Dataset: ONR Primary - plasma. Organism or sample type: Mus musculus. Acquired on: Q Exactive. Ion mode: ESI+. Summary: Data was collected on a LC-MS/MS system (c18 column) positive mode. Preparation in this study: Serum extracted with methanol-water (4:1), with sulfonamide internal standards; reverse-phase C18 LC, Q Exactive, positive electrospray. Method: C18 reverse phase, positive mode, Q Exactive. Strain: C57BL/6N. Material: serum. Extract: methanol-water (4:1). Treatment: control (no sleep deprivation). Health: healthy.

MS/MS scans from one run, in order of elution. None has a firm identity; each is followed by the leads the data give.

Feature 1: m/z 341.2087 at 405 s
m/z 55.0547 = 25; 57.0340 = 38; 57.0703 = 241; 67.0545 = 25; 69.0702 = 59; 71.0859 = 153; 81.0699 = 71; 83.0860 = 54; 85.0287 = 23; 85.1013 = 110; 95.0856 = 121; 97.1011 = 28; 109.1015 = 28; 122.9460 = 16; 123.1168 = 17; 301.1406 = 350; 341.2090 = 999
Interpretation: Best ion formula, uncertain: C20H30NaO3+. The call may need more than this one scan. (p = 0.69).
Peaks: 341.2090 precursor; 123.1168 C9H15+; 109.1015 C8H13+; 97.1011 C7H13+; 95.0856 C7H11+; 85.1013 C6H13+; 85.0287 C4H5O2+; 83.0860 C6H11+; 81.0699 C6H9+; 71.0859 C5H11+; 69.0702 C5H9+; 67.0545 C5H7+; 57.0703 C4H9+; 57.0340 C3H5O+; 55.0547 C4H7+

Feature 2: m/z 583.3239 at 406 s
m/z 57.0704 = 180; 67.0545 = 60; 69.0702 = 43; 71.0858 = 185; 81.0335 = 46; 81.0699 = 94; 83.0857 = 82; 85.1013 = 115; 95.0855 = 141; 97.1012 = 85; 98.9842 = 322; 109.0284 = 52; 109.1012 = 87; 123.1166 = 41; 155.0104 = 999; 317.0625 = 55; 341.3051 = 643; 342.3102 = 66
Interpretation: Probably LPI 18:0, C27H53O12P, as [M+H-H2O]+. (p = 0.85).
Peaks: 341.3051 C21H41O3+; 317.0625 C9H18O10P+; 155.0104 C3H8O5P+; 123.1166 C9H15+; 109.1012 C8H13+; 109.0284 C6H5O2+; 98.9842 H4O4P+; 97.1012 C7H13+; 95.0855 C7H11+; 85.1013 C6H13+; 83.0857 C6H11+; 81.0699 C6H9+; 81.0335 C5H5O+; 71.0858 C5H11+; 69.0702 C5H9+; 67.0545 C5H7+; 57.0704 C4H9+

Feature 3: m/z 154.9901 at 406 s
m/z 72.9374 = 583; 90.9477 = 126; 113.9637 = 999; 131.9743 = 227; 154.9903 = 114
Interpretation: Likely inorganic or metal-containing ion. (p = 0.80)

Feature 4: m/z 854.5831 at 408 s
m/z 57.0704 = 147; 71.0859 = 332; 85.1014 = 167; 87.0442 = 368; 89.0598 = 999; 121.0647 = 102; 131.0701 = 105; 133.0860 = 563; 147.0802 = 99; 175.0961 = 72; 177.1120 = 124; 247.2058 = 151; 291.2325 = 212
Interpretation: Tentatively CCCCCCCCCc1ccc(OCCOCCOCCOCCOCCOCCOCCOCCOCCOCCOCCOCCOCCOCCO)cc1 or a related isomer (C43H80O15, [M+NH4]+). (p = 0.52).
Peaks: 291.2325 C19H31O2+; 247.2058 C17H27O+; 177.1120 C8H17O4+; 175.0961 C8H15O4+; 147.0802 C10H11O+; 133.0860 C6H13O3+; 131.0701 C6H11O3+; 121.0647 C8H9O+; 89.0598 C4H9O2+; 87.0442 C4H7O2+; 85.1014 C6H13+; 71.0859 C5H11+; 57.0704 C4H9+
Ranked candidates for C43H80O15 [M+NH4]+: CCCCCCCCCc1ccc(OCCOCCOCCOCCOCCOCCOCCOCCOCCOCCOCCOCCOCCOCCO)cc1 (33%); CCC(C)CCC(CC)c1ccc(OCCOCCOCCOCCOCCOCCOCCOCCOCCOCCOCCOCCOCCOCCO)cc1 (6%); CCCCCCC(C)(C)c1ccc(OCCOCCOCCOCCOCCOCCOCCOCCOCCOCCOCCOCCOCCOCCO)cc1 (4%); other (57%)

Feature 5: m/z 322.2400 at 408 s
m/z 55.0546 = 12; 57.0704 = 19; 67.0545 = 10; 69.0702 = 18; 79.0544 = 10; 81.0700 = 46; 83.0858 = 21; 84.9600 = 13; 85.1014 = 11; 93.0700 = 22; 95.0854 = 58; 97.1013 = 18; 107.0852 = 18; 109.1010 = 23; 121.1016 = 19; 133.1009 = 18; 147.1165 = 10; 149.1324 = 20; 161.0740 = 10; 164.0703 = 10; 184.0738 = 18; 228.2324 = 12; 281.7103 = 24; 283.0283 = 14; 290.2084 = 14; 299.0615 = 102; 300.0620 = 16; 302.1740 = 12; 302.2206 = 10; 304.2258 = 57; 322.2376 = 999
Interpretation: Best ion formula, uncertain: C19H32NO3+. (p = 0.80).
Peaks: 322.2376 precursor; 304.2258 C19H30NO2+ loss of H2O; 164.0703 C9H10NO2+ loss of C10H22O; 149.1324 C11H17+ loss of C8H15NO3; 147.1165 C11H15+ loss of C8H17NO3; 133.1009 C10H13+ loss of C9H19NO3; 121.1016 C9H13+; 109.1010 C8H13+; 107.0852 C8H11+; 97.1013 C7H13+; 95.0854 C7H11+; 93.0700 C7H9+; 85.1014 C6H13+; 83.0858 C6H11+; 81.0700 C6H9+; 79.0544 C6H7+; 69.0702 C5H9+; 67.0545 C5H7+; 57.0704 C4H9+; 55.0546 C4H7+

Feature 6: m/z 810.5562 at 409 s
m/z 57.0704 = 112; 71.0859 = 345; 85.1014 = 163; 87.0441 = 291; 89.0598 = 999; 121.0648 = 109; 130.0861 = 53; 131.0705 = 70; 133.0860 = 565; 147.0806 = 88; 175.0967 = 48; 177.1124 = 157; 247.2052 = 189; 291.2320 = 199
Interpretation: Tentatively CCCCCCCCCc1ccc(OCCOCCOCCOCCOCCOCCOCCOCCOCCOCCOCCOCCOCCO)cc1 or a related isomer (C41H76O14, [M+NH4]+). (p = 0.52).
Peaks: 291.2320 C19H31O2+; 247.2052 C17H27O+; 177.1124 C8H17O4+; 175.0967 C8H15O4+; 147.0806 C10H11O+; 133.0860 C6H13O3+; 131.0705 C6H11O3+; 121.0648 C8H9O+; 89.0598 C4H9O2+; 87.0441 C4H7O2+; 85.1014 C6H13+; 71.0859 C5H11+; 57.0704 C4H9+
Ranked candidates for C41H76O14 [M+NH4]+: CCCCCCCCCc1ccc(OCCOCCOCCOCCOCCOCCOCCOCCOCCOCCOCCOCCOCCO)cc1 (23%); CCCCCCC(C)(C)c1ccc(OCCOCCOCCOCCOCCOCCOCCOCCOCCOCCOCCOCCOCCO)cc1 (5%); CCC(C)CCC(CC)c1ccc(OCCOCCOCCOCCOCCOCCOCCOCCOCCOCCOCCOCCOCCO)cc1 (5%); CCCCCC(C)(CC)c1ccc(OCCOCCOCCOCCOCCOCCOCCOCCOCCOCCOCCOCCOCCO)cc1 (3%); other (64%)

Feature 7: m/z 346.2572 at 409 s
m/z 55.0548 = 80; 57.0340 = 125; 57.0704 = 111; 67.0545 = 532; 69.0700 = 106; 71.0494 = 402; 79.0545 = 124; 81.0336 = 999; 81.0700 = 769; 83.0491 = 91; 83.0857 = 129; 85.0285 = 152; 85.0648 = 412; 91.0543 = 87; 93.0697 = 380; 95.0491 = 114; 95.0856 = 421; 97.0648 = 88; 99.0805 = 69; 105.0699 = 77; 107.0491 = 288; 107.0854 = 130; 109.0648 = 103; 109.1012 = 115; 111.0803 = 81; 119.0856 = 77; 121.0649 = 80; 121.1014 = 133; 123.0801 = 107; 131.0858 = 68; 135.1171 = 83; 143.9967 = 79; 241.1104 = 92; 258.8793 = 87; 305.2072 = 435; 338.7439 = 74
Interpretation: C18H36NO5+; most likely C18H32O5 as [M+NH4]+. No structure assigned. (p = 0.89).
Peaks: 135.1171 C10H15+; 131.0858 C10H11+; 123.0801 C8H11O+; 121.1014 C9H13+; 121.0649 C8H9O+; 119.0856 C9H11+; 111.0803 C7H11O+; 109.1012 C8H13+; 109.0648 C7H9O+; 107.0854 C8H11+; 107.0491 C7H7O+; 105.0699 C8H9+; 99.0805 C6H11O+; 97.0648 C6H9O+; 95.0856 C7H11+; 95.0491 C6H7O+; 93.0697 C7H9+; 91.0543 C7H7+; 85.0648 C5H9O+; 85.0285 C4H5O2+; 83.0857 C6H11+; 83.0491 C5H7O+; 81.0700 C6H9+; 81.0336 C5H5O+; 79.0545 C6H7+; 71.0494 C4H7O+; 69.0700 C5H9+; 67.0545 C5H7+; 57.0704 C4H9+; 57.0340 C3H5O+; 55.0548 C4H7+

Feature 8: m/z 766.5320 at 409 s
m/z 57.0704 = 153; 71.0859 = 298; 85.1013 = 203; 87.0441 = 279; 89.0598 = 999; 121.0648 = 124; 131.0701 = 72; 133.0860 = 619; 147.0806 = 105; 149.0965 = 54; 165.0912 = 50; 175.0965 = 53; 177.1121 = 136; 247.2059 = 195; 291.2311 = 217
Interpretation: Tentatively CCCCCCCCCc1ccc(OCCOCCOCCOCCOCCOCCOCCOCCOCCOCCOCCOCCO)cc1 or a related isomer (C39H72O13, [M+NH4]+). Class: Phenol ethers. (p = 0.53).
Peaks: 291.2311 C19H31O2+; 247.2059 C17H27O+; 177.1121 C8H17O4+; 175.0965 C8H15O4+; 165.0912 C10H13O2+; 149.0965 C10H13O+; 147.0806 C10H11O+; 133.0860 C6H13O3+; 131.0701 C6H11O3+; 121.0648 C8H9O+; 89.0598 C4H9O2+; 87.0441 C4H7O2+; 85.1013 C6H13+; 71.0859 C5H11+; 57.0704 C4H9+
Ranked candidates for C39H72O13 [M+NH4]+: CCCCCCCCCc1ccc(OCCOCCOCCOCCOCCOCCOCCOCCOCCOCCOCCOCCO)cc1 (34%); CCCCCCC(C)(C)c1ccc(OCCOCCOCCOCCOCCOCCOCCOCCOCCOCCOCCOCCO)cc1 (10%); CCC(C)CCC(CC)c1ccc(OCCOCCOCCOCCOCCOCCOCCOCCOCCOCCOCCOCCO)cc1 (6%); CCCCC(CCCC)c1ccc(OCCOCCOCCOCCOCCOCCOCCOCCOCCOCCOCCOCCO)cc1 (3%); other (47%)

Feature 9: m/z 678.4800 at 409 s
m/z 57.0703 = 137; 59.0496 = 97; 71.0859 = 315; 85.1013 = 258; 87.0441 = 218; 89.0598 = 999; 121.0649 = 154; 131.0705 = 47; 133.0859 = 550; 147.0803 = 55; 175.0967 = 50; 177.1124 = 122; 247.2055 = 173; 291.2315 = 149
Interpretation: Tentatively CC(C)CCCCCCc1ccc(OCCOCCOCCOCCOCCOCCOCCOCCOCCOCCO)cc1 or a related isomer (C35H64O11, [M+NH4]+). Class: Phenol ethers. (p = 0.52).
Peaks: 291.2315 C19H31O2+; 247.2055 C17H27O+; 177.1124 C8H17O4+; 175.0967 C8H15O4+; 147.0803 C10H11O+; 133.0859 C6H13O3+; 131.0705 C6H11O3+; 121.0649 C8H9O+; 89.0598 C4H9O2+; 87.0441 C4H7O2+; 85.1013 C6H13+; 71.0859 C5H11+; 59.0496 C3H7O+; 57.0703 C4H9+
Ranked candidates for C35H64O11 [M+NH4]+: CCCCCCCCCc1ccc(OCCOCCOCCOCCOCCOCCOCCOCCOCCOCCO)cc1 (29%); CCCCCCC(C)(C)c1ccc(OCCOCCOCCOCCOCCOCCOCCOCCOCCOCCO)cc1 (14%); CC(C)C(C)CC(C)(C)c1ccc(OCCOCCOCCOCCOCCOCCOCCOCCOCCOCCO)cc1 (6%); CC(C)CCCCCCc1ccc(OCCOCCOCCOCCOCCOCCOCCOCCOCCOCCO)cc1 (3%); other (48%)

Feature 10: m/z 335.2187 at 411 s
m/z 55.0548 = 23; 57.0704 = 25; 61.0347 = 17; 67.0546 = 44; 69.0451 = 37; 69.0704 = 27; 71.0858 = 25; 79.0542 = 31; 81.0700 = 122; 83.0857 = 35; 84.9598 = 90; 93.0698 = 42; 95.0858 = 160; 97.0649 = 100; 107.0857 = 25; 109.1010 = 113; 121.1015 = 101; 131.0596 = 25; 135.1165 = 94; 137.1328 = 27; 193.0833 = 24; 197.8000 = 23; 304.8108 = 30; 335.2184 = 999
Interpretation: C18H32NaO4+; most likely C18H32O4 as [M+Na]+. No structure assigned. (p = 0.81).
Peaks: 335.2184 precursor; 193.0833 C9H14NaO3+ loss of C9H18O; 137.1328 C10H17+ loss of C8H15NaO4; 135.1165 C10H15+; 121.1015 C9H13+; 109.1010 C8H13+; 107.0857 C8H11+; 97.0649 C6H9O+; 95.0858 C7H11+; 93.0698 C7H9+; 83.0857 C6H11+; 81.0700 C6H9+; 79.0542 C6H7+; 71.0858 C5H11+; 69.0704 C5H9+; 67.0546 C5H7+; 57.0704 C4H9+; 55.0548 C4H7+

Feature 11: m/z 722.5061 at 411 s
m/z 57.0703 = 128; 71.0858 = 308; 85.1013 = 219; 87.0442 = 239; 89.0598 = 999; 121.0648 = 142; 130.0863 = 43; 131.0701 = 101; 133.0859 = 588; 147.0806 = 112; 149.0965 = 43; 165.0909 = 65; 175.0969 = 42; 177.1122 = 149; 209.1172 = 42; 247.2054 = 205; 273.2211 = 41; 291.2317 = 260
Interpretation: Tentatively CCCCCCCCCc1ccc(OCCOCCOCCOCCOCCOCCOCCOCCOCCOCCOCCO)cc1 or a related isomer (C37H68O12, [M+NH4]+). Class: Phenol ethers. (p = 0.53).
Peaks: 291.2317 C19H31O2+; 273.2211 C19H29O+; 247.2054 C17H27O+; 209.1172 C12H17O3+; 177.1122 C8H17O4+; 175.0969 C8H15O4+; 165.0909 C10H13O2+; 149.0965 C10H13O+; 147.0806 C10H11O+; 133.0859 C6H13O3+; 131.0701 C6H11O3+; 121.0648 C8H9O+; 89.0598 C4H9O2+; 87.0442 C4H7O2+; 85.1013 C6H13+; 71.0858 C5H11+; 57.0703 C4H9+
Ranked candidates for C37H68O12 [M+NH4]+: CCCCCCCCCc1ccc(OCCOCCOCCOCCOCCOCCOCCOCCOCCOCCOCCO)cc1 (37%); CCCCCCC(C)(C)c1ccc(OCCOCCOCCOCCOCCOCCOCCOCCOCCOCCOCCO)cc1 (11%); CCC(C)CCC(CC)c1ccc(OCCOCCOCCOCCOCCOCCOCCOCCOCCOCCOCCO)cc1 (6%); other (46%)

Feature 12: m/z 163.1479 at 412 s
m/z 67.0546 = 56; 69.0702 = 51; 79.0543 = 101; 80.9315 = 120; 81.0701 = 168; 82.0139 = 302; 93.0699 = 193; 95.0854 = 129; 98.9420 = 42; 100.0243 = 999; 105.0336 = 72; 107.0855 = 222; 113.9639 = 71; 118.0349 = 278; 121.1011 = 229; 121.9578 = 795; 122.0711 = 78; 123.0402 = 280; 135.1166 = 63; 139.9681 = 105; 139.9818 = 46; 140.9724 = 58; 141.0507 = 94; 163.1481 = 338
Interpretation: Ion formula C12H19+; adduct and structure open. This scan alone may not settle the call. Some main peaks are unassigned, so the spectrum may be mixed.

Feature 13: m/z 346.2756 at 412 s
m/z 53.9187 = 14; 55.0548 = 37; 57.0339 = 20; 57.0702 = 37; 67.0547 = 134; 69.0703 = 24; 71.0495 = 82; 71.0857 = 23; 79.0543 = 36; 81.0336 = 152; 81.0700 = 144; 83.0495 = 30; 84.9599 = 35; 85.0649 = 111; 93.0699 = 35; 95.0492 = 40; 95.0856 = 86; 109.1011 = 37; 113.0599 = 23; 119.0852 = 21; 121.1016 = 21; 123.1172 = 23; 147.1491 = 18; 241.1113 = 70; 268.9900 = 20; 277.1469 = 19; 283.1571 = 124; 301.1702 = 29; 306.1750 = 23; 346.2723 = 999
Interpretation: Small ions: 123.1172 C9H15+, 121.1016 C9H13+, 119.0852 C9H11+, 113.0599 C6H9O2+, 109.1011 C8H13+, 95.0856 C7H11+, 95.0492 C6H7O+, 93.0699 C7H9+, 85.0649 C5H9O+, 83.0495 C5H7O+, 81.0700 C6H9+, 81.0336 C5H5O+, 79.0543 C6H7+, 71.0857 C5H11+, 71.0495 C4H7O+, 69.0703 C5H9+, 67.0547 C5H7+, 57.0702 C4H9+, 57.0339 C3H5O+, 55.0548 C4H7+.

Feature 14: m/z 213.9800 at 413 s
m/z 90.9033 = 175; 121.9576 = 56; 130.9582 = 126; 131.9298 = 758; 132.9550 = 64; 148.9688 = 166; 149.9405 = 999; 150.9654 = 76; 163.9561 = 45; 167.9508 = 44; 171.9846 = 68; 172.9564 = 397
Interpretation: Likely inorganic or metal-containing ion. (p = 0.80)

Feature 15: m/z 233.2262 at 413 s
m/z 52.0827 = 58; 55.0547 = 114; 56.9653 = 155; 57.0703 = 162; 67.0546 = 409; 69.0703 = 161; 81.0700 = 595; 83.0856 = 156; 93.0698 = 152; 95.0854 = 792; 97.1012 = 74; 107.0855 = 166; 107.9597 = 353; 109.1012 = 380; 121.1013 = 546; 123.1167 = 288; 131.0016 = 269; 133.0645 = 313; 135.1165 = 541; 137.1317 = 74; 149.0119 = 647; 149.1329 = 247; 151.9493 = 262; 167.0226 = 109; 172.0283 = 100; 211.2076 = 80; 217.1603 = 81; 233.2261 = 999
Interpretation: Best ion formula, uncertain: C17H29+. (p = 0.76).
Peaks: 233.2261 precursor; 149.1329 C11H17+ loss of C6H12; 137.1317 C10H17+ loss of C7H12; 135.1165 C10H15+ loss of C7H14; 123.1167 C9H15+ loss of C8H14; 121.1013 C9H13+ loss of C8H16; 109.1012 C8H13+ loss of C9H16; 107.0855 C8H11+ loss of C9H18; 97.1012 C7H13+ loss of C10H16; 95.0854 C7H11+ loss of C10H18; 93.0698 C7H9+ loss of C10H20; 83.0856 C6H11+ loss of C11H18; 81.0700 C6H9+ loss of C11H20; 69.0703 C5H9+ loss of C12H20; 67.0546 C5H7+ loss of C12H22; 57.0703 C4H9+ loss of C13H20; 55.0547 C4H7+ loss of C13H22

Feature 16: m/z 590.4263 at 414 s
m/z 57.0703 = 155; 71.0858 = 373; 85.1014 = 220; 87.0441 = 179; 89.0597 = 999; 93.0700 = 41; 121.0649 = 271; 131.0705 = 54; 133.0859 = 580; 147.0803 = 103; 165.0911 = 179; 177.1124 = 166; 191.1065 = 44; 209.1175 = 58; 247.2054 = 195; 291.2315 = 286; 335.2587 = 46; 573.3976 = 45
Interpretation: Tentatively CCCCCCCCCc1ccc(OCCOCCOCCOCCOCCOCCOCCOCCO)cc1 or a related isomer (C31H56O9, [M+NH4]+). Class: Phenol ethers. (p = 0.52).
Peaks: 573.3976 C31H57O9+ loss of NH3; 291.2315 C19H31O2+; 247.2054 C17H27O+; 209.1175 C12H17O3+; 191.1065 C12H15O2+; 165.0911 C10H13O2+; 147.0803 C10H11O+; 131.0705 C6H11O3+; 121.0649 C8H9O+; 93.0700 C7H9+; 87.0441 C4H7O2+; 85.1014 C6H13+; 71.0858 C5H11+; 57.0703 C4H9+
Ranked candidates for C31H56O9 [M+NH4]+: CCCCCCCCCc1ccc(OCCOCCOCCOCCOCCOCCOCCOCCO)cc1 (30%); CCCCCCC(C)(C)c1ccc(OCCOCCOCCOCCOCCOCCOCCOCCO)cc1 (20%); other (50%)
